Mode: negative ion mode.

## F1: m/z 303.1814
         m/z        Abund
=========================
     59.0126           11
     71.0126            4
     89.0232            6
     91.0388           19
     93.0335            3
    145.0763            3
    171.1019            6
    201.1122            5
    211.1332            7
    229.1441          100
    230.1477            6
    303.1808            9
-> The ion is C15H27O6-. CE 27.5.

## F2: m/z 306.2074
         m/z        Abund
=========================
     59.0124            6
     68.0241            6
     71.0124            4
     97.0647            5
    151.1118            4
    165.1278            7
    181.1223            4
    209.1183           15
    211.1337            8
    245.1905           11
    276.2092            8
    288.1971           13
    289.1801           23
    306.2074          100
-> Mass differences fit H2O to 288.1971. No formula scored well. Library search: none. CE 27.5.

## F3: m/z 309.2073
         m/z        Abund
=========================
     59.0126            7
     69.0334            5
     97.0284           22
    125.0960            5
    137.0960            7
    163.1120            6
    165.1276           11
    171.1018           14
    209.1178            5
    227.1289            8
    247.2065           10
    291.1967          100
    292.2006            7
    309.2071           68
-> Mass differences fit H2O to 291.1967. Ranked ion formulas (unconfirmed): C18H29O4- (25% of fragment height). If C18H29O4-: peaks explained: 291.1967 C18H27O3-, 247.2065 C17H27O-, 227.1289 C12H19O4-. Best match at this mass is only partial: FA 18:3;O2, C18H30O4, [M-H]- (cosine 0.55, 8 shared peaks). CE 27.5.

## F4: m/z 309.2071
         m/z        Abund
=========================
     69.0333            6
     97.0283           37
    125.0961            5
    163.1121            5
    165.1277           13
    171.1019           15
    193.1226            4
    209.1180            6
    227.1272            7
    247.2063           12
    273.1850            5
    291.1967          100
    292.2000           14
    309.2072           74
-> Tentative composition C18H29O4-. The call may need more than this one scan. CE 27.5.
Peak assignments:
209.1180 = C12H17O3-
291.1967 = C18H27O3-
309.2072 = C18H29O4- precursor

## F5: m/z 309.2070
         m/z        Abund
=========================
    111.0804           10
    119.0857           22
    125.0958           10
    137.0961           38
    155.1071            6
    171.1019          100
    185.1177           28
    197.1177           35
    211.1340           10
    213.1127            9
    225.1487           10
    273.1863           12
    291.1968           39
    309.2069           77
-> Tentative composition C18H29O4-. The call may need more than this one scan. CE 27.5.

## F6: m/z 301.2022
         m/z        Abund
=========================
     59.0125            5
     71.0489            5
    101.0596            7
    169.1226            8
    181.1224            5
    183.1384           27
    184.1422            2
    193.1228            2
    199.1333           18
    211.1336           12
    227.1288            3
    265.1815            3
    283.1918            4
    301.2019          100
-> The ion is C16H29O5-. CE 27.5.

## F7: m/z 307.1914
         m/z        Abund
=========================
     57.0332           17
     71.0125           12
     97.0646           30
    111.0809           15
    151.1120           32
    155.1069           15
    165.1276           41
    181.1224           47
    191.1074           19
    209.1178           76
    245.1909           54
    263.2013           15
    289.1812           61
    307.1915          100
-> Mass differences fit H2O to 289.1812, CO2 to 263.2013. No formula scored well. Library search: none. CE 27.5.

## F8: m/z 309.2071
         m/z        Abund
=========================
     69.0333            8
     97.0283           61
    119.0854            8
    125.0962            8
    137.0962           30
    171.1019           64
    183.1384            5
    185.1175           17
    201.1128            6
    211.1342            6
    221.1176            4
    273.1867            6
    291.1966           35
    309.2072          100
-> Tentative composition C18H29O4-. The call may need more than this one scan. CE 27.5.

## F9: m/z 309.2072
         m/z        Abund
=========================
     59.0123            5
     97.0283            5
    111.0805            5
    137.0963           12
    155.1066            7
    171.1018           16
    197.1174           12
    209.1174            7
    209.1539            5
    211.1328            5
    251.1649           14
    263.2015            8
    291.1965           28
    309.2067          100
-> Mass differences fit H2O to 291.1965, CH2O2 to 263.2015. No formula scored well. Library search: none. CE 27.5.

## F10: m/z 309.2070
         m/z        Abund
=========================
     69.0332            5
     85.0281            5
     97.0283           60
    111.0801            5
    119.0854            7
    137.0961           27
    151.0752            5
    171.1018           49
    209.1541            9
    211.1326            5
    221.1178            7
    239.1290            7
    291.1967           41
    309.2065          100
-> Mass differences fit H2O to 291.1967. No formula scored well. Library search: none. CE 27.5.

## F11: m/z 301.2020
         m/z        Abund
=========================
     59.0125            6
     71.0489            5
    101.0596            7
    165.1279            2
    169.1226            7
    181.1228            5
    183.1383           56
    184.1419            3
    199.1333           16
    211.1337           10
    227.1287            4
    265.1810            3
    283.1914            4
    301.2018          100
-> The ion is C16H29O5-. CE 27.5.

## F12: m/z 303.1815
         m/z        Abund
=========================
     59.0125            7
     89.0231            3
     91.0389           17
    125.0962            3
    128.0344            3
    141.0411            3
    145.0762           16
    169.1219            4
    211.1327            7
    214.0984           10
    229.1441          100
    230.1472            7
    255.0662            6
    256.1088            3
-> The ion is C15H27O6-. CE 27.5.

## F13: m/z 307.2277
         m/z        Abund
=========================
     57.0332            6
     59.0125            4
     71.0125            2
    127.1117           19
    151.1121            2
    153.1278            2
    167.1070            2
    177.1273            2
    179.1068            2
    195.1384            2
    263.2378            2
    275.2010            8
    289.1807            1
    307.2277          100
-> Tentative composition C19H31O3-. The call may need more than this one scan. CE 27.5.

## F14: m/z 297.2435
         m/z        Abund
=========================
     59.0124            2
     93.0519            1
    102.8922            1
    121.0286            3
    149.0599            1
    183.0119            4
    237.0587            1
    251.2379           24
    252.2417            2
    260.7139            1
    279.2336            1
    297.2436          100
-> Tentative composition C18H33O3-. The call may need more than this one scan. CE 27.5.
Peak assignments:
251.2379 = C17H31O-
279.2336 = C18H31O2-
297.2436 = C18H33O3- precursor

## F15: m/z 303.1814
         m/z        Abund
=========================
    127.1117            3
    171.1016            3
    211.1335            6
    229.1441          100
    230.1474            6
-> The ion is C15H27O6-. CE 27.5.

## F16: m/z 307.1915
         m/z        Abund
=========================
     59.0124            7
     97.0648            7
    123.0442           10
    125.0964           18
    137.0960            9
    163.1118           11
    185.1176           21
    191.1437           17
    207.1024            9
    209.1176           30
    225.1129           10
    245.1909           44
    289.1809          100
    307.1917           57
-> Tentative composition C18H27O4-. The call may need more than this one scan. CE 27.5.
Peak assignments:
191.1437 = C13H19O-
207.1024 = C12H15O3-
225.1129 = C12H17O4-
245.1909 = C17H25O-
289.1809 = C18H25O3-
307.1917 = C18H27O4- precursor

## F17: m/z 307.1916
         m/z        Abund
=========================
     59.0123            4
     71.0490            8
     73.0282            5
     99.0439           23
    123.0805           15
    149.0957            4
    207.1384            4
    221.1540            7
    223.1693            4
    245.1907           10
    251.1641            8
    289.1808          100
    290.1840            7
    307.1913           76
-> Tentative composition C18H27O4-. The call may need more than this one scan. CE 27.5.
Peak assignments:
289.1808 = C18H25O3-
307.1913 = C18H27O4- precursor

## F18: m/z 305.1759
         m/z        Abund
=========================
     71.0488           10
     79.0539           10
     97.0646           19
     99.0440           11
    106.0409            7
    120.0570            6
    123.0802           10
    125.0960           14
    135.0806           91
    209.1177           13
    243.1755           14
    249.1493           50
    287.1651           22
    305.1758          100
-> Mass differences fit H2O to 287.1651. Small ions: 120.0570 C6H6N3-, 106.0409 C5H4N3-. No formula scored well. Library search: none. CE 27.5.

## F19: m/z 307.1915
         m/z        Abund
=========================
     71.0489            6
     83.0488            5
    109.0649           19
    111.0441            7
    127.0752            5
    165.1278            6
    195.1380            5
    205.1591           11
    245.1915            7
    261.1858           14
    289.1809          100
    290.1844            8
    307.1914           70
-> Mass differences fit H2O to 289.1809, CH2O2 to 261.1858. Ranked ion formulas (unconfirmed): C18H27O4- (26% of fragment height). If C18H27O4-: peaks explained: 289.1809 C18H25O3-, 261.1858 C17H25O2-, 245.1915 C17H25O-. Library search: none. CE 27.5.

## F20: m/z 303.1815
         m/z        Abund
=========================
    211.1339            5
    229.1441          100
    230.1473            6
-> The ion is C15H27O6-. CE 27.5.

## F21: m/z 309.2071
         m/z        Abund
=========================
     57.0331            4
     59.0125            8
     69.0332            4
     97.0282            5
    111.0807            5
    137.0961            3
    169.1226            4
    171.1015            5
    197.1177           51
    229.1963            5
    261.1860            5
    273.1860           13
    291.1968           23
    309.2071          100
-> Mass differences fit H2O to 291.1968, 2 H2O to 273.1860. No formula scored well. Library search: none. CE 27.5.

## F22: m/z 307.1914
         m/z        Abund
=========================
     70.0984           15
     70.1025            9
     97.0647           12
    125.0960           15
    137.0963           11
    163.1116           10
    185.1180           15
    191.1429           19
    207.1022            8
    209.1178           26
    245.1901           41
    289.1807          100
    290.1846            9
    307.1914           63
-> Tentative composition C18H27O4-. The call may need more than this one scan. CE 27.5.

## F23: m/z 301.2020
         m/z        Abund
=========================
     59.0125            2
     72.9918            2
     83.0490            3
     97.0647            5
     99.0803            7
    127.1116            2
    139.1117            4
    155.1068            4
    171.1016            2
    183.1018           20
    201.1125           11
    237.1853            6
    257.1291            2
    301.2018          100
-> Tentative composition C16H29O5-. The call may need more than this one scan. CE 27.5.

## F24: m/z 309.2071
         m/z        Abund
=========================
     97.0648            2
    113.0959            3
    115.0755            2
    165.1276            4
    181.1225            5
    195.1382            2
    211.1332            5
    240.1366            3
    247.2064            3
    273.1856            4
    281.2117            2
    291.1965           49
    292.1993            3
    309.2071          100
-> Mass differences fit H2O to 291.1965. Ranked ion formulas (unconfirmed): C18H29O4- (19% of fragment height). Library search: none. CE 27.5.

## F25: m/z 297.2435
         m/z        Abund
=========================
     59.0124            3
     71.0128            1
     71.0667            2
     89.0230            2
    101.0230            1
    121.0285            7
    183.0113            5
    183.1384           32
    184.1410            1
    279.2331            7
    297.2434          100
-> Tentative composition C18H33O3-. The call may need more than this one scan. CE 27.5.

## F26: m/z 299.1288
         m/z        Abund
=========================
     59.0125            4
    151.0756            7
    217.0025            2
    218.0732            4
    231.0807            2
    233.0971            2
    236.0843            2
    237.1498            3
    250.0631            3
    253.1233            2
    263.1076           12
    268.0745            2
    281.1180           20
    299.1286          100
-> The ion is C18H19O4-. CE 27.5.

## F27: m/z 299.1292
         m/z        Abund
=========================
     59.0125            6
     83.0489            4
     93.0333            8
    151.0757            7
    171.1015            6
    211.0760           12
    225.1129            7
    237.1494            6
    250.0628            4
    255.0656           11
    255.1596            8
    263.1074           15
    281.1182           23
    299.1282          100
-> Tentative composition C18H19O4-. CE 27.5.

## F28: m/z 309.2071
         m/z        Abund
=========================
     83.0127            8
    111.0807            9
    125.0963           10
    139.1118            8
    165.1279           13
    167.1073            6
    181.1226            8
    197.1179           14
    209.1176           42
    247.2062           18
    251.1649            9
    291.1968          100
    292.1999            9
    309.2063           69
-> Tentative composition C18H29O4-. The call may need more than this one scan. CE 27.5.
Peak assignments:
167.1073 = C10H15O2-
197.1179 = C11H17O3-
291.1968 = C18H27O3-
309.2063 = C18H29O4- precursor

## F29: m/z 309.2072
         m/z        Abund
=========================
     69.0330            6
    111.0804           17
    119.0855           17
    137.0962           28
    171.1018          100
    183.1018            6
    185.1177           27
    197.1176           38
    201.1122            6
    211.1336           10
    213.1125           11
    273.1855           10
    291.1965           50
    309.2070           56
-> Tentative composition C18H29O4-. The call may need more than this one scan. CE 27.5.

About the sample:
Organism listed for the study: Cucurbita moschata
MS platform: Q Exactive
Data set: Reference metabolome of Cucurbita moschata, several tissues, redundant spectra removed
